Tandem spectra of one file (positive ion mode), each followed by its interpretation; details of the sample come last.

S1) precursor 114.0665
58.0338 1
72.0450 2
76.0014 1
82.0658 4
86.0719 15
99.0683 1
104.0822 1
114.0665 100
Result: Likely formula C4H7N3O ([M+H]+, ion C4H8N3O+). This scan alone may not settle the call. Retention time: 633 s. CE 30.
Chance of each structure for C4H7N3O [M+H]+: Creatinine, Cn1cc(O)nc1N 0.23; something else 0.77
Assigned peaks: m/z 72.0450 C3H6NO+ loss of CH2N2; m/z 86.0719 C3H8N3+ loss of CO; m/z 114.0665 C4H8N3O+ precursor

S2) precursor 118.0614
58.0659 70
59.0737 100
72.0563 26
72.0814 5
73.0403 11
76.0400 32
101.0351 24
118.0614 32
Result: Likely formula C3H7N3O2 ([M+H]+, ion C3H8N3O2+). The spectrum may be mixed. Retention time: 636 s. CE 30.

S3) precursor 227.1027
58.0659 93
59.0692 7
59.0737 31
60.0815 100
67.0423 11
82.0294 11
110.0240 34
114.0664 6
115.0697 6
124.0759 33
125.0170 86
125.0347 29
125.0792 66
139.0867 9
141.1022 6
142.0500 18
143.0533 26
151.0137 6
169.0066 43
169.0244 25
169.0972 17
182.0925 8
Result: Ion formula probably C10H15N2O4+. This scan alone may not settle the call. Retention time: 637 s. CE 30.
Chance of each structure for C10H14N2O4 [M+H]+: Porphobilinogen, NCc1[nH]cc(CCC(=O)O)c1CC(=O)O 0.19; something else 0.81
Assigned peaks: m/z 58.0659 C3H8N+; m/z 60.0815 C3H10N+; m/z 82.0294 C4H4NO+; m/z 110.0240 C5H4NO2+; m/z 124.0759 C7H10NO+; m/z 125.0347 C5H5N2O2+; m/z 139.0867 C7H11N2O+ loss of C3H4O3; m/z 141.1022 C7H13N2O+ loss of C3H2O3; m/z 142.0500 C6H8NO3+ loss of C4H7NO; m/z 169.0244 C6H5N2O4+ loss of C4H10; m/z 169.0972 C8H13N2O2+ loss of C2H2O2

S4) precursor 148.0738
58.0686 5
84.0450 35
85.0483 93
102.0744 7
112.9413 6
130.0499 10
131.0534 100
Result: Fragments with one fitting formula: 84.0450 C4H6NO+. The spectrum may be mixed. Retention time: 643 s. CE 30.

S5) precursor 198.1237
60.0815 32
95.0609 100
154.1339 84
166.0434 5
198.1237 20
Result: [M+H]+ of C9H15N3O2, probably Hercynine, C[N+](C)(C)C(Cc1cnc[nH]1)C(=O)[O-]. Class: Carboxylic acids and derivatives. Retention time: 636 s. CE 30.
Chance of each structure for C9H15N3O2 [M+H]+: Hercynine, C[N+](C)(C)C(Cc1cnc[nH]1)C(=O)[O-] 0.70; something else 0.30
Assigned peaks: m/z 60.0815 C3H10N+ protonated trimethylamine; m/z 95.0609 C5H7N2+; m/z 154.1339 C8H16N3+ loss of CO2; m/z 198.1237 C9H16N3O2+ precursor

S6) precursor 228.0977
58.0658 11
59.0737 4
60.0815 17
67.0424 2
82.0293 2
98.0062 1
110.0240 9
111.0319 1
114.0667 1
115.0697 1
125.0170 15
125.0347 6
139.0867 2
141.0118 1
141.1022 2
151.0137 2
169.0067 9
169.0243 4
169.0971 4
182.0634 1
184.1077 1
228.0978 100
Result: Ion formula probably C9H14N3O4+. Retention time: 634 s. CE 30.
Assigned peaks: m/z 58.0658 C3H8N+; m/z 60.0815 C3H10N+; m/z 82.0293 C4H4NO+; m/z 110.0240 C5H4NO2+; m/z 114.0667 C4H8N3O+; m/z 125.0347 C5H5N2O2+; m/z 139.0867 C7H11N2O+ loss of C2H3NO3; m/z 141.1022 C7H13N2O+ loss of C2HNO3; m/z 169.0243 C6H5N2O4+ loss of C3H9N; m/z 169.0971 C8H13N2O2+ loss of CHNO2; m/z 184.1077 C8H14N3O2+ loss of CO2; m/z 228.0978 C9H14N3O4+ precursor

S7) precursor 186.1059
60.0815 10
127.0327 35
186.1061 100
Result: The ion is C8H16N3S+. Possibly formed in the source. Retention time: 637 s. CE 30.
Assigned peaks: m/z 60.0815 C3H10N+; m/z 127.0327 C5H7N2S+ loss of C3H9N; m/z 186.1061 C8H16N3S+ precursor

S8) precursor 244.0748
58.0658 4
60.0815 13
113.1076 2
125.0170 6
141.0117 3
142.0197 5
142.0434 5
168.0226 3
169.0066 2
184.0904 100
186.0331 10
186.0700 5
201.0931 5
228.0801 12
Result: The ion is C9H14N3O3S+. This scan alone may not settle the call. Retention time: 634 s. CE 30.
Assigned peaks: m/z 58.0658 C3H8N+; m/z 60.0815 C3H10N+; m/z 125.0170 C5H5N2S+; m/z 142.0434 C5H8N3S+; m/z 186.0331 C6H8N3O2S+ loss of C3H6O; m/z 186.0700 C7H12N3OS+ loss of C2H2O2

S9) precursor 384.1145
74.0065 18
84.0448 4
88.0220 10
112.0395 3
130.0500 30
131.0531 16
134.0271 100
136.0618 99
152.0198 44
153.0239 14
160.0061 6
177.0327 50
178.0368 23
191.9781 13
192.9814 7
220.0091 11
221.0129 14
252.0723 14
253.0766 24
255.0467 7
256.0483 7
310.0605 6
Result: Fragments with one fitting formula: 136.0618 C5H6N5+, 130.0500 C5H8NO3+. The spectrum may be mixed. Retention time: 634 s. CE 30.

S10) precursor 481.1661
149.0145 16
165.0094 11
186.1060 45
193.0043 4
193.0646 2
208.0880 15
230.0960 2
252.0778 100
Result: [2M+Na]+ of C9H15N3O2S, probably Ergothioneine, C[N+](C)(C)C(Cc1cnc([S-])[nH]1)C(=O)O. Class: Carboxylic acids and derivatives. This ion alone may not settle the call. Retention time: 635 s. CE 30.
Assigned peaks: m/z 149.0145 C5H6N2NaS+; m/z 165.0094 C5H6N2NaOS+; m/z 186.1060 C8H16N3S+ (*C(Cc1cnc([S-])[nH]1)[N+](C)(C)C); m/z 193.0043 C6H6N2NaO2S+ (*C(Cc1cnc([S-])[nH]1)C(=O)O)

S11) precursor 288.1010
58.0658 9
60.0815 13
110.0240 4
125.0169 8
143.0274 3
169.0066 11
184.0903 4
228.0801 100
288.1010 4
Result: Ion formula probably C11H18N3O4S+. Retention time: 634 s. CE 30.
Assigned peaks: m/z 58.0658 C3H8N+; m/z 60.0815 C3H10N+; m/z 125.0169 C5H5N2S+; m/z 169.0066 C6H5N2O2S+; m/z 184.0903 C8H14N3S+; m/z 228.0801 C9H14N3O2S+ loss of C2H4O2; m/z 288.1010 C11H18N3O4S+ precursor

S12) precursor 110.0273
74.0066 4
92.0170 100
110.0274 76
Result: Likely formula C2H7NO2S ([M+H]+, ion C2H8NO2S+). Retention time: 634 s. CE 30.
Chance of each structure for C2H7NO2S [M+H]+: Hypotaurine, NCCS(=O)O 0.44; 1-amino-2-sulfanylethane-1,2-diol, NC(O)C(O)S 0.04; 2-amino-1-sulfanylethane-1,1-diol, NCC(O)(O)S 0.04; something else 0.48
Assigned peaks: m/z 92.0170 C2H6NOS+ loss of H2O; m/z 110.0274 C2H8NO2S+ precursor

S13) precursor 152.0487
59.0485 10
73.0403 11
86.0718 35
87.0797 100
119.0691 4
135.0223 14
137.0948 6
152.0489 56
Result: [M+H]+ of C3H9N3O2S; best candidate, uncertain: hypotaurocyamine, N=C(N)NCCS(=O)O. Retention time: 634 s. CE 30.
Chance of each structure for C3H9N3O2S [M+H]+: hypotaurocyamine, N=C(N)NCCS(=O)O 0.68; something else 0.32
Assigned peaks: m/z 73.0403 C2H5N2O+ loss of CH5NOS; m/z 86.0718 C3H8N3+ loss of H2O2S; m/z 135.0223 C3H7N2O2S+ loss of NH3; m/z 152.0489 C3H10N3O2S+ precursor

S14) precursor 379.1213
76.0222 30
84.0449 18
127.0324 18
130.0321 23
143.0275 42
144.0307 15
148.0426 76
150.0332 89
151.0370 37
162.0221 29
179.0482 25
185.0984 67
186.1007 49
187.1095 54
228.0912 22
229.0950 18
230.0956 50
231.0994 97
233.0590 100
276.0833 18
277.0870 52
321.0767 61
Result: Fragments with one fitting formula: 84.0449 C4H6NO+. Retention time: 634 s. CE 30.

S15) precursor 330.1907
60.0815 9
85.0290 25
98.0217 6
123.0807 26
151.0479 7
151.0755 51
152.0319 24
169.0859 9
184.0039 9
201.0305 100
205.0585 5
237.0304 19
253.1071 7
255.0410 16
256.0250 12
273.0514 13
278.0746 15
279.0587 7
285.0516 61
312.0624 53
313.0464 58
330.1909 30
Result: The ion is C16H28NO6+. This scan alone may not settle the call. Much of the strong signal is not assigned to this ion. The spectrum may be mixed. Retention time: 644 s. CE 30.

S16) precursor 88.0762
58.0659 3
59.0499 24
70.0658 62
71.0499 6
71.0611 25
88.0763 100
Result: Mass differences fit NH3 to 71.0499, H2O to 70.0658. Fragments with one fitting formula: 70.0658 C4H8N+. Retention time: 633 s. CE 30.

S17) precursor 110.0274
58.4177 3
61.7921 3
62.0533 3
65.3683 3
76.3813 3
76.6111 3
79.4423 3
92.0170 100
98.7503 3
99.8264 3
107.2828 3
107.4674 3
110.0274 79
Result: Ion formula probably C2H8NO2S+. Retention time: 638 s. CE 30.
Chance of each structure for C2H7NO2S [M+H]+: Hypotaurine, NCCS(=O)O 0.15; something else 0.85
Assigned peaks: m/z 92.0170 C2H6NOS+ loss of H2O; m/z 110.0274 C2H8NO2S+ precursor

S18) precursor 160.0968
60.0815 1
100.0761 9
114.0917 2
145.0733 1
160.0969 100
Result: Likely formula C7H13NO3 ([M+H]+, ion C7H14NO3+). Retention time: 639 s. CE 30.
Assigned peaks: m/z 60.0815 C3H10N+; m/z 100.0761 C5H10NO+ loss of C2H4O2; m/z 114.0917 C6H12NO+ loss of CH2O2; m/z 160.0969 C7H14NO3+ precursor

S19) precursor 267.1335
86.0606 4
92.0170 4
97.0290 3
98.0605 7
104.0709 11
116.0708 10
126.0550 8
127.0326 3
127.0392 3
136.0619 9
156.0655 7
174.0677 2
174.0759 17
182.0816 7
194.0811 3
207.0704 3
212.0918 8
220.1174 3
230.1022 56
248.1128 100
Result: The ion is C13H19N2O4+. This scan alone may not settle the call. Much of the strong signal is not assigned to this ion. Retention time: 639 s. CE 30.

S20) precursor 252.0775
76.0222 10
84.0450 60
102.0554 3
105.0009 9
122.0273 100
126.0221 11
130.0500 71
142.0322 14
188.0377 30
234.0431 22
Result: [M+Na]+ of C9H15N3O2S, probably Ergothioneine, C[N+](C)(C)C(Cc1cnc([S-])[nH]1)C(=O)O. Class: Carboxylic acids and derivatives. This ion alone may not settle the call. Retention time: 635 s. CE 30.
Assigned peaks: m/z 76.0222 C2H6NS+; m/z 84.0450 C4H6NO+; m/z 105.0009 C3H5O2S+; m/z 122.0273 C3H8NO2S+; m/z 130.0500 C6H7N2Na+•; m/z 142.0322 C6H8NOS+

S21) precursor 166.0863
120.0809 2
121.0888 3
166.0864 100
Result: Likely formula C9H11NO2 ([M+H]+, ion C9H12NO2+). This scan alone may not settle the call. Retention time: 636 s. CE 30.
Assigned peaks: m/z 120.0809 C8H10N+ loss of CH2O2; m/z 121.0888 C8H11N+•; m/z 166.0864 C9H12NO2+ precursor

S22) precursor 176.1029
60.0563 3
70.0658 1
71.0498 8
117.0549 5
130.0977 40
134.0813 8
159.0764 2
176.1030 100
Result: [M+H]+ of C6H13N3O3; best candidate, uncertain: 5-Guanidino-2-hydroxypentanoic acid, N=C(N)NCCCC(O)C(=O)O. Retention time: 640 s. CE 30.
Chance of each structure for C6H13N3O3 [M+H]+: 5-Guanidino-2-hydroxypentanoic acid, N=C(N)NCCCC(O)C(=O)O 0.61; something else 0.39
Assigned peaks: m/z 71.0498 C4H7O+; m/z 117.0549 C5H9O3+ loss of CH5N3; m/z 130.0977 C5H12N3O+ loss of CH2O2; m/z 134.0813 C5H12NO3+ loss of CH2N2; m/z 159.0764 C6H11N2O3+ loss of NH3; m/z 176.1030 C6H14N3O3+ precursor

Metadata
Sample origin: Mus musculus
Mass spectrometer: Thermo Q Exactive HF-X Orbitrap
Extract: acetonitrile/methanol/water 4/4/2
Treatment: fasting 18 h
Method: HILIC positive mode
Genotype: hepatic Pptc7 knockout
Material: Liver
This injection: chromatography: HILIC; Merck ZIC-HILIC (2.1x100 mm, 3.5 μm)
Title: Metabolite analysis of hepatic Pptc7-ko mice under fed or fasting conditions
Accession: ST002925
